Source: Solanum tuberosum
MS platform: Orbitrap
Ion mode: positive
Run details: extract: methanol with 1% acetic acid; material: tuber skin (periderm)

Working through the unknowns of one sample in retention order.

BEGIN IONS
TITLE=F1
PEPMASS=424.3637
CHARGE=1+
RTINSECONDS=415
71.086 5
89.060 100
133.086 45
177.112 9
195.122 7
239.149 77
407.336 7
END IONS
Likely Laureth-5, CCCCCCCCCCCCOCCOCCOCCOCCOCCO or a close isomer (C22H46O6, [M+NH4]+).
Structure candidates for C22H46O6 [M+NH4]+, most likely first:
  0.49 Laureth-5, CCCCCCCCCCCCOCCOCCOCCOCCOCCO
  0.17 CCCCCCCCCCC(C)OCCOCCOCCOCCOCCO
  0.09 CCCCCCCCCC(CC)OCCOCCOCCOCCOCCO
  0.04 CCCCCCCC(CCCC)OCCOCCOCCOCCOCCO
  0.21 not listed

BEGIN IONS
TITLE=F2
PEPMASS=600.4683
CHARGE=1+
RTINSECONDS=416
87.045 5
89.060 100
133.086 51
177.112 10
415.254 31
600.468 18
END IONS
Peaks explained: 133.086 C6H13O3+, 89.060 C4H9O2+. Likely Polidocanol, CCCCCCCCCCCCOCCOCCOCCOCCOCCOCCOCCOCCOCCO or a close isomer (C30H62O10, [M+NH4]+). Likely class: Organooxygen compounds.
Structure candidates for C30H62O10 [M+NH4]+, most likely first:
  0.85 Polidocanol, CCCCCCCCCCCCOCCOCCOCCOCCOCCOCCOCCOCCOCCO
  0.15 not listed

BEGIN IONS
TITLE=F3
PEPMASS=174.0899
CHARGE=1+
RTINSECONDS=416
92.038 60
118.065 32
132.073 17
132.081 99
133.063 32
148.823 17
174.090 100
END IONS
Mass differences fit C2H2O to 132.081. By mass alone: 132.081 C9H10N+, 118.065 C8H8N+.
